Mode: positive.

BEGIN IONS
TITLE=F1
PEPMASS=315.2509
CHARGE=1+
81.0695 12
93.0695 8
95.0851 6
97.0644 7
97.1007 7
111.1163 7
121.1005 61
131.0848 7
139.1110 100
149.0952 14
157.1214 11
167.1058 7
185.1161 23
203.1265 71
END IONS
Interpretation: Likely Dibutyl sebacate, CCCCOC(=O)CCCCCCCCC(=O)OCCCC (C18H34O4, [M+H]+). Class: Fatty Acyls. Observed at 5.2 min. Energy setting: 27.
Peaks: m/z 81.0695 C6H9+; m/z 93.0695 C7H9+; m/z 95.0851 C7H11+; m/z 97.0644 C6H9O+; m/z 97.1007 C7H13+; m/z 111.1163 C8H15+; m/z 121.1005 C9H13+ (loss of C9H22O4); m/z 131.0848 C10H11+ (loss of C8H24O4); m/z 139.1110 C9H15O+ (loss of C9H20O3); m/z 149.0952 C10H13O+ (loss of C8H22O3); m/z 157.1214 C9H17O2+ (piece *CCCCC(=O)OCCCC); m/z 167.1058 C10H15O2+ (loss of C8H20O2); m/z 185.1161 C10H17O3+ (loss of C8H18O); m/z 203.1265 C10H19O4+ (loss of C8H16)
Ranked candidates for C18H34O4 [M+H]+: Dibutyl sebacate, CCCCOC(=O)CCCCCCCCC(=O)OCCCC: 0.89; not listed: 0.11

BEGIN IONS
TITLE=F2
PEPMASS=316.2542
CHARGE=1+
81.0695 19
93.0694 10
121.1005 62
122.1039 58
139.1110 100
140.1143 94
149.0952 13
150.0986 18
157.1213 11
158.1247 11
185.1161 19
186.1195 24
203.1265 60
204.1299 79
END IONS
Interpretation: Likely Dibutyl sebacate, CCCCOC(=O)CCCCCCCCC(=O)OCCCC (C18H34O4, [M+H]+). Class: Fatty Acyls. The selected precursor is its M+1 isotope peak. Observed at 5.2 min. Energy setting: 27.

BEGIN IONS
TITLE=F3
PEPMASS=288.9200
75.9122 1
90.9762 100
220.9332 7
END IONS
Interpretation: Likely inorganic or metal-containing ion. This scan alone may not settle the call. Observed at 5.2 min. Energy setting: 27.

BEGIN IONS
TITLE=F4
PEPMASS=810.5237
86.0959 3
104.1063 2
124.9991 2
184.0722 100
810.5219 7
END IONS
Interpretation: C44H77NO10P+; most likely C44H76NO10P as [M+H]+. No structure assigned. Class: Glycerophospholipids. Observed at 5.2 min. Energy setting: 27.
Peaks: m/z 184.0722 C5H15NO4P+; m/z 810.5219 C44H77NO10P+ precursor
Ranked candidates: CCCCCCCCCCCCCCCC(=O)OCC(COP(=O)([O-])OCC[N+](C)(C)C)OC(=O)CCCC=CCC1C=CC(=O)C1=CC1OC1CCCCC as [M+H]+: 0.04; CCCCCC=CC=CC(=O)CCCCCCCC(=O)OC(COC(=O)CCCCCCCCc1oc(CCC)c(C)c1C)COP(=O)(O)OCC[N+](C)(C)C as [M+H]+: 0.03; CCC=CCC(O)C=CC=CCCCCCCCC(=O)OC(COC(=O)CCCCCCCCc1oc(CCC)c(C)c1C)COP(=O)(O)OCC[N+](C)(C)C as [M+H]+: 0.03; CCC=CCC(O)C=CC=CCCCCCCCC(=O)OCC(COP(=O)(O)OCC[N+](C)(C)C)OC(=O)CCCCCCCCc1oc(CCC)c(C)c1C as [M+H]+: 0.03; not listed: 0.87

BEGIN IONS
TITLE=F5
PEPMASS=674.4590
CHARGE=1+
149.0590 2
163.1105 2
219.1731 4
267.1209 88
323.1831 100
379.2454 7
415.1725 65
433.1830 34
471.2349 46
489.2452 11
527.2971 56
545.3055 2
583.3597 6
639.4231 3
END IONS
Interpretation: Likely CC(C)(C)c1cc(CCC(=O)OCC(CO)(CO)COC(=O)CCc2cc(C(C)(C)C)c(O)c(C(C)(C)C)c2)cc(C(C)(C)C)c1O (C39H60O8, [M+NH4]+). Class: Benzene and substituted derivatives. Observed at 5.2 min. Energy setting: 27.
Peaks: m/z 219.1731 C15H23O+ (piece *Cc1cc(C(C)(C)C)c(O)c(C(C)(C)C)c1); m/z 267.1209 C14H19O5+; m/z 323.1831 C18H27O5+; m/z 379.2454 C22H35O5+; m/z 433.1830 C23H29O8+; m/z 489.2452 C27H37O8+ (loss of C12H27N)
Ranked candidates for C39H60O8 [M+NH4]+: CC(C)(C)c1cc(CCC(=O)OCC(CO)(CO)COC(=O)CCc2cc(C(C)(C)C)c(O)c(C(C)(C)C)c2)cc(C(C)(C)C)c1O: 0.76; not listed: 0.24

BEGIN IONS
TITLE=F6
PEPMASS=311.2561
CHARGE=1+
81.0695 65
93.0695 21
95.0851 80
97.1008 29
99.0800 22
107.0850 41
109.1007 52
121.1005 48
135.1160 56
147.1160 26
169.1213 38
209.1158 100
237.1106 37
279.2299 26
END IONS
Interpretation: Composition C19H35O3+; not identified further. Observed at 5.2 min. Energy setting: 27.
Peaks: m/z 81.0695 C6H9+; m/z 93.0695 C7H9+; m/z 95.0851 C7H11+; m/z 97.1008 C7H13+; m/z 99.0800 C6H11O+; m/z 107.0850 C8H11+; m/z 109.1007 C8H13+; m/z 121.1005 C9H13+ (loss of C10H22O3); m/z 135.1160 C10H15+ (loss of C9H20O3); m/z 147.1160 C11H15+ (loss of C8H20O3); m/z 169.1213 C10H17O2+ (loss of C9H18O); m/z 279.2299 C18H31O2+ (loss of CH4O)

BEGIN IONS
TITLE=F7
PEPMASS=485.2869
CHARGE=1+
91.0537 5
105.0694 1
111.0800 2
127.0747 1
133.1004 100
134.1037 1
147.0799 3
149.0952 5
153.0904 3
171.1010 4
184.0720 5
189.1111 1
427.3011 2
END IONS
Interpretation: Likely CCCc1ccc(C2OC(C(O)CO)C3OC(c4ccc(CCC)cc4)OC(CCC)C3O2)cc1 (C29H40O6, [M+H]+). Class: Benzene and substituted derivatives. Observed at 5.2 min. Energy setting: 27.
Peaks: m/z 91.0537 C7H7+ benzyl/tropylium; m/z 133.1004 C10H13+; m/z 149.0952 C10H13O+; m/z 171.1010 C9H15O3+
Ranked candidates for C29H40O6 [M+H]+: CCCc1ccc(C2OC(C(O)CO)C3OC(c4ccc(CCC)cc4)OC(CCC)C3O2)cc1: 0.74; not listed: 0.26

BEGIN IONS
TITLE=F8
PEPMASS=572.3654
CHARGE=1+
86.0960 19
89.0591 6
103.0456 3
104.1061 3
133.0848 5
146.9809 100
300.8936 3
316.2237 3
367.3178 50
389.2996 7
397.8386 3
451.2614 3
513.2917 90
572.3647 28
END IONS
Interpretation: C28H56NNaO7P+; most likely C28H56NO7P as [M+Na]+. No structure assigned. Class: Glycerophospholipids. Observed at 5.2 min. Energy setting: 27.
Peaks: m/z 86.0960 C5H12N+; m/z 146.9809 C2H5NaO4P+; m/z 513.2917 C25H47NaO7P+ (loss of C3H9N); m/z 572.3647 C28H56NNaO7P+ precursor

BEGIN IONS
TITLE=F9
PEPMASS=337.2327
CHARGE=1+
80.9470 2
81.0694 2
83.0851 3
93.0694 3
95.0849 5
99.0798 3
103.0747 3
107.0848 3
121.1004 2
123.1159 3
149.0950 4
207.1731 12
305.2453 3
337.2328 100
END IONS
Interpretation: Likely Dibutyl sebacate, CCCCOC(=O)CCCCCCCCC(=O)OCCCC (C18H34O4, [M+Na]+). Class: Fatty Acyls. Another ion of the same compound would help confirm this. Observed at 5.2 min. Energy setting: 27.
Peaks: m/z 81.0694 C6H9+; m/z 83.0851 C6H11+; m/z 93.0694 C7H9+; m/z 95.0849 C7H11+; m/z 99.0798 C6H11O+; m/z 103.0747 C5H11O2+ (piece *C(=O)OCCCC); m/z 107.0848 C8H11+; m/z 121.1004 C9H13+; m/z 123.1159 C9H15+; m/z 149.0950 C10H13O+ (loss of C8H21NaO3); m/z 337.2328 C18H34NaO4+ precursor

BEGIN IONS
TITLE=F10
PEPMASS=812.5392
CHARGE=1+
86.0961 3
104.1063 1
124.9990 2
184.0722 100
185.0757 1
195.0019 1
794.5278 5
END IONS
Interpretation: Best ion formula, uncertain: C44H79NO10P+. Class: Glycerophospholipids. Observed at 5.2 min. Energy setting: 27.
Peaks: m/z 184.0722 C5H15NO4P+; m/z 794.5278 C44H77NO9P+ (loss of H2O)

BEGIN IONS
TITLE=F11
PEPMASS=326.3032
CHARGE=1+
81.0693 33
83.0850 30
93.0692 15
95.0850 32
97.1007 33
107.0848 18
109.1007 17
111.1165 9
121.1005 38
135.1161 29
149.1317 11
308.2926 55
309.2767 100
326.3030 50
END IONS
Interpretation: Tentatively the lipid NAE 18:1 (C20H39NO2, [M+H]+). Observed at 5.2 min. Energy setting: 27.
Peaks: m/z 81.0693 C6H9+; m/z 83.0850 C6H11+; m/z 93.0692 C7H9+; m/z 95.0850 C7H11+; m/z 97.1007 C7H13+; m/z 107.0848 C8H11+; m/z 109.1007 C8H13+; m/z 111.1165 C8H15+; m/z 121.1005 C9H13+; m/z 135.1161 C10H15+ (loss of C10H25NO2); m/z 149.1317 C11H17+ (loss of C9H23NO2); m/z 308.2926 C20H38NO+ (loss of H2O); m/z 309.2767 C20H37O2+ (loss of NH3); m/z 326.3030 C20H40NO2+ precursor

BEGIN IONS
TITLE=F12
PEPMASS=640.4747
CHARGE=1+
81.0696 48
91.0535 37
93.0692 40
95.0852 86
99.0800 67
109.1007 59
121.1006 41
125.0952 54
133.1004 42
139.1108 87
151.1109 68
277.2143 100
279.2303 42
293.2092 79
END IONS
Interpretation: Best ion formula, uncertain: C36H66NO8+. Observed at 5.3 min. Energy setting: 27.
Peaks: m/z 81.0696 C6H9+; m/z 91.0535 C7H7+; m/z 93.0692 C7H9+; m/z 95.0852 C7H11+; m/z 99.0800 C6H11O+; m/z 109.1007 C8H13+; m/z 121.1006 C9H13+; m/z 125.0952 C8H13O+; m/z 133.1004 C10H13+; m/z 139.1108 C9H15O+; m/z 151.1109 C10H15O+; m/z 277.2143 C18H29O2+; m/z 279.2303 C18H31O2+; m/z 293.2092 C18H29O3+

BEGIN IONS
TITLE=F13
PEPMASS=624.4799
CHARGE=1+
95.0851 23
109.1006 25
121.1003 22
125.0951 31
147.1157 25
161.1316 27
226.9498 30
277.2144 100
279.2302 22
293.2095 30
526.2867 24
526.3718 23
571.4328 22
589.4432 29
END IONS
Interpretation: Composition C36H66NO7+; not identified further. This scan alone may not settle the call. Observed at 5.3 min. Energy setting: 27.
Peaks: m/z 95.0851 C7H11+; m/z 109.1006 C8H13+; m/z 121.1003 C9H13+; m/z 125.0951 C8H13O+; m/z 147.1157 C11H15+; m/z 161.1316 C12H17+; m/z 277.2144 C18H29O2+; m/z 279.2302 C18H31O2+; m/z 293.2095 C18H29O3+; m/z 526.3718 C29H52NO7+ (loss of C7H14); m/z 571.4328 C36H59O5+ (loss of 2 H2O + NH3); m/z 589.4432 C36H61O6+ (loss of H2O + NH3)

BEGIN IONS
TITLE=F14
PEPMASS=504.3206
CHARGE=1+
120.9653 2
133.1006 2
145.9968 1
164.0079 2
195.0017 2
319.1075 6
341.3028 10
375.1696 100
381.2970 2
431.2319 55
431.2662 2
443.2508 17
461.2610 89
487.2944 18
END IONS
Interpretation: Tentatively CC(C)(C)c1cc2c(c(C(C)(C)C)c1)OP(=O)(O)Oc1c(cc(C(C)(C)C)cc1C(C)(C)C)C2 (C29H43O4P, [M+NH4]+). Observed at 5.3 min. Energy setting: 27.
Peaks: m/z 319.1075 C17H20O4P+ (loss of C12H27N); m/z 375.1696 C21H28O4P+ (loss of C8H19N); m/z 431.2319 C25H36O4P+ (loss of C4H11N); m/z 487.2944 C29H44O4P+ (loss of NH3)
Ranked candidates for C29H43O4P [M+NH4]+: CC(C)(C)c1cc2c(c(C(C)(C)C)c1)OP(=O)(O)Oc1c(cc(C(C)(C)C)cc1C(C)(C)C)C2: 0.54; COP1(=O)Oc2c(cc(C(C)(C)C)cc2C(C)(C)C)-c2cc(C(C)(C)C)cc(C(C)(C)C)c2O1: 0.06; not listed: 0.40

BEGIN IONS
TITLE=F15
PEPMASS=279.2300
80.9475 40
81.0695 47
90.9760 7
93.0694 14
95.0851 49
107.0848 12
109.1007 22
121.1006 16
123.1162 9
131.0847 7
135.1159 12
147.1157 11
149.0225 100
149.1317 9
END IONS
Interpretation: Composition C18H31O2+; not identified further. Class: Fatty Acyls. Observed at 5.3 min. Energy setting: 27.
Peaks: m/z 81.0695 C6H9+ (loss of C12H22O2); m/z 93.0694 C7H9+ (loss of C11H22O2); m/z 95.0851 C7H11+ (loss of C11H20O2); m/z 107.0848 C8H11+ (loss of C10H20O2); m/z 109.1007 C8H13+ (loss of C10H18O2); m/z 121.1006 C9H13+ (loss of C9H18O2); m/z 123.1162 C9H15+ (loss of C9H16O2); m/z 131.0847 C10H11+ (loss of C8H20O2); m/z 135.1159 C10H15+ (loss of C8H16O2); m/z 147.1157 C11H15+ (loss of C7H16O2); m/z 149.1317 C11H17+ (loss of C7H14O2)

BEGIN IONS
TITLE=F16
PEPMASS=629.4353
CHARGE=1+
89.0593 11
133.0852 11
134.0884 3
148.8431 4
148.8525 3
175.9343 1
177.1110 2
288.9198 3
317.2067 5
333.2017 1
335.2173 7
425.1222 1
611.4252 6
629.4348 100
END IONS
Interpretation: C36H62NaO7+; most likely C36H62O7 as [M+Na]+. No structure assigned. Another ion of the same compound would help confirm this. Observed at 5.3 min. Energy setting: 27.
Peaks: m/z 611.4252 C36H60NaO6+ (loss of H2O); m/z 629.4348 C36H62NaO7+ precursor

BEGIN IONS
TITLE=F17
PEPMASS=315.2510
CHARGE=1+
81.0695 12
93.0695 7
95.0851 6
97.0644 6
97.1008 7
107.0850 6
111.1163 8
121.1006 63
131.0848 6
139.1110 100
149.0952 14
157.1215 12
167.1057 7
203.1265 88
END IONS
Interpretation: Likely Dibutyl sebacate, CCCCOC(=O)CCCCCCCCC(=O)OCCCC (C18H34O4, [M+H]+). Class: Fatty Acyls. Observed at 5.3 min. Energy setting: 27.
Peaks: m/z 81.0695 C6H9+; m/z 93.0695 C7H9+; m/z 95.0851 C7H11+; m/z 97.0644 C6H9O+; m/z 97.1008 C7H13+; m/z 107.0850 C8H11+; m/z 111.1163 C8H15+; m/z 121.1006 C9H13+ (loss of C9H22O4); m/z 131.0848 C10H11+ (loss of C8H24O4); m/z 139.1110 C9H15O+ (loss of C9H20O3); m/z 149.0952 C10H13O+ (loss of C8H22O3); m/z 157.1215 C9H17O2+ (piece *CCCCC(=O)OCCCC); m/z 167.1057 C10H15O2+ (loss of C8H20O2); m/z 203.1265 C10H19O4+ (loss of C8H16)
Ranked candidates for C18H34O4 [M+H]+: Dibutyl sebacate, CCCCOC(=O)CCCCCCCCC(=O)OCCCC: 0.89; not listed: 0.11

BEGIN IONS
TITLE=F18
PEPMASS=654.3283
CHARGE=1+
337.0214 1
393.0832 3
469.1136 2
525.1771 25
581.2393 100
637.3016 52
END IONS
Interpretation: Best ion formula, uncertain: C33H54NO8P2+. Observed at 5.3 min. Energy setting: 27.
Peaks: m/z 525.1771 C25H35O8P2+ (loss of C8H19N); m/z 581.2393 C29H43O8P2+ (loss of C4H11N); m/z 637.3016 C33H51O8P2+ (loss of NH3)
Ranked candidates for C33H50O8P2 [M+NH4]+: CC(C)(C)c1ccc(OP2(=O)OCC3(CO2)COP(=O)(Oc2ccc(C(C)(C)C)cc2C(C)(C)C)OC3)c(C(C)(C)C)c1: 0.33; not listed: 0.67

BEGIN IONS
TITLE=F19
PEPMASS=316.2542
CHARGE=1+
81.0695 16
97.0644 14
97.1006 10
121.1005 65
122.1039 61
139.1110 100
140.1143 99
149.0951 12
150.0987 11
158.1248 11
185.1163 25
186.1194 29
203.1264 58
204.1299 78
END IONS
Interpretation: Likely Dibutyl sebacate, CCCCOC(=O)CCCCCCCCC(=O)OCCCC (C18H34O4, [M+H]+). Class: Fatty Acyls. The selected precursor is its M+1 isotope peak. Observed at 5.3 min. Energy setting: 27.

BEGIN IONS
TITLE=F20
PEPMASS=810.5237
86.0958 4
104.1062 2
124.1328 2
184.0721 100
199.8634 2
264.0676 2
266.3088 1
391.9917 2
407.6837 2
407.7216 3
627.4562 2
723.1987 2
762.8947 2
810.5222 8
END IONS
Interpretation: C44H77NO10P+; most likely C44H76NO10P as [M+H]+. No structure assigned. Class: Glycerophospholipids. Observed at 5.3 min. Energy setting: 27.
Peaks: m/z 86.0958 C5H12N+; m/z 184.0721 C5H15NO4P+; m/z 810.5222 C44H77NO10P+ precursor
Ranked candidates: CCCCCCCCCCCCCCCC(=O)OCC(COP(=O)([O-])OCC[N+](C)(C)C)OC(=O)CCCC=CCC1C=CC(=O)C1=CC1OC1CCCCC as [M+H]+: 0.04; CCCCCC=CC=CC(=O)CCCCCCCC(=O)OC(COC(=O)CCCCCCCCc1oc(CCC)c(C)c1C)COP(=O)(O)OCC[N+](C)(C)C as [M+H]+: 0.03; CCC=CCC(O)C=CC=CCCCCCCCC(=O)OC(COC(=O)CCCCCCCCc1oc(CCC)c(C)c1C)COP(=O)(O)OCC[N+](C)(C)C as [M+H]+: 0.03; CCC=CCC(O)C=CC=CCCCCCCCC(=O)OCC(COP(=O)(O)OCC[N+](C)(C)C)OC(=O)CCCCCCCCc1oc(CCC)c(C)c1C as [M+H]+: 0.03; not listed: 0.87

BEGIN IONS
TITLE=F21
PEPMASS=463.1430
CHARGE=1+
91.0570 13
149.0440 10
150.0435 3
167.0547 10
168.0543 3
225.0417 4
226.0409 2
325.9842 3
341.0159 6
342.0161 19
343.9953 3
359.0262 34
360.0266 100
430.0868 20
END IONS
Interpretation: Likely siloxane background ion. This scan alone may not settle the call. Observed at 5.3 min. Energy setting: 27.

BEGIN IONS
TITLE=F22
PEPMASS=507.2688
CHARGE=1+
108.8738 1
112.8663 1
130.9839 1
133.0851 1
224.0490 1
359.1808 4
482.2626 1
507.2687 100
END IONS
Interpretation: Best ion formula, uncertain: C29H40NaO6+. Another ion of the same compound would help confirm this. Observed at 5.3 min. Energy setting: 27.

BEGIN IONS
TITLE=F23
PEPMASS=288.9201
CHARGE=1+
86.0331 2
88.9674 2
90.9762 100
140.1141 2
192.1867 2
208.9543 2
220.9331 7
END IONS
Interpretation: Likely inorganic or metal-containing ion. Observed at 5.3 min. Energy setting: 27.

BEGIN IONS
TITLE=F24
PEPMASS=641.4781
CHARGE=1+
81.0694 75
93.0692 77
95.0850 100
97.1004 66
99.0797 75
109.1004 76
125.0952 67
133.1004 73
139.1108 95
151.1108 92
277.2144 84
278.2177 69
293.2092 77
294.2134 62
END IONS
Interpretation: Best ion formula, uncertain: C40H65O6+. Observed at 5.3 min. Energy setting: 27.
Peaks: m/z 81.0694 C6H9+; m/z 93.0692 C7H9+; m/z 95.0850 C7H11+; m/z 97.1004 C7H13+; m/z 99.0797 C6H11O+; m/z 109.1004 C8H13+; m/z 125.0952 C8H13O+; m/z 133.1004 C10H13+; m/z 139.1108 C9H15O+; m/z 151.1108 C10H15O+; m/z 277.2144 C18H29O2+; m/z 293.2092 C18H29O3+

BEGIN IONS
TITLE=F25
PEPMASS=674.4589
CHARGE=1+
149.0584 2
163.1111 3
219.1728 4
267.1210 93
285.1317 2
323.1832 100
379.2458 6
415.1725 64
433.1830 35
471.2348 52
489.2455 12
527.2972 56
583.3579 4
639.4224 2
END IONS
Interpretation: Likely CC(C)(C)c1cc(CCC(=O)OCC(CO)(CO)COC(=O)CCc2cc(C(C)(C)C)c(O)c(C(C)(C)C)c2)cc(C(C)(C)C)c1O (C39H60O8, [M+NH4]+). Class: Benzene and substituted derivatives. Observed at 5.3 min. Energy setting: 27.
Peaks: m/z 267.1210 C14H19O5+; m/z 323.1832 C18H27O5+; m/z 379.2458 C22H35O5+; m/z 433.1830 C23H29O8+; m/z 489.2455 C27H37O8+ (loss of C12H27N)
Ranked candidates for C39H60O8 [M+NH4]+: CC(C)(C)c1cc(CCC(=O)OCC(CO)(CO)COC(=O)CCc2cc(C(C)(C)C)c(O)c(C(C)(C)C)c2)cc(C(C)(C)C)c1O: 0.76; not listed: 0.24

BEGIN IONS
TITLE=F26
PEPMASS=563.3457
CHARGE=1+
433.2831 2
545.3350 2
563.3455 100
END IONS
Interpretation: C29H52N2NaO5S+; most likely C29H52N2O5S as [M+Na]+. No structure assigned. Class: Fatty Acyls. Another ion of the same compound would help confirm this. Observed at 5.3 min. Energy setting: 27.
Peaks: m/z 545.3350 C29H50N2NaO4S+ (loss of H2O); m/z 563.3455 C29H52N2NaO5S+ precursor

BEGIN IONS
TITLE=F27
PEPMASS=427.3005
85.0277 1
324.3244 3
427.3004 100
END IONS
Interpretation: Composition C22H44NaO6+; not identified further. Another ion of the same compound would help confirm this. Observed at 5.3 min. Energy setting: 27.

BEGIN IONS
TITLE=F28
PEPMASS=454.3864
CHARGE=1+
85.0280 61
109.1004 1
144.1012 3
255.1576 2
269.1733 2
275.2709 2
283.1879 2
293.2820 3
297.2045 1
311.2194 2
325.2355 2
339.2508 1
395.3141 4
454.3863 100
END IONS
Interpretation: Tentatively the lipid CAR 20:1 (C27H52NO4, [M]+). Observed at 5.3 min. Energy setting: 27.
Peaks: m/z 85.0280 C4H5O2+; m/z 144.1012 C7H14NO2+; m/z 293.2820 C20H37O+ (loss of C7H15NO3); m/z 395.3141 C24H43O4+ (loss of C3H9N); m/z 454.3863 C27H52NO4+ precursor

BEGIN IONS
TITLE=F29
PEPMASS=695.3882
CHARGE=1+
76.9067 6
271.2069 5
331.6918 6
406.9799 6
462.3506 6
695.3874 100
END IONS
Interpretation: Composition C39H60KO8+; not identified further. Another ion of the same compound would help confirm this. Observed at 5.3 min. Energy setting: 27.

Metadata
Source: Helicoverpa armigera
Mass spectrometer: Thermo Fusion Tribrid Orbitrap
Material: whole larvae
Time: mid response (12-24 h)
Method: positive mode
Treatment: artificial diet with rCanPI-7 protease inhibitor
Medium: artificial diet
Sample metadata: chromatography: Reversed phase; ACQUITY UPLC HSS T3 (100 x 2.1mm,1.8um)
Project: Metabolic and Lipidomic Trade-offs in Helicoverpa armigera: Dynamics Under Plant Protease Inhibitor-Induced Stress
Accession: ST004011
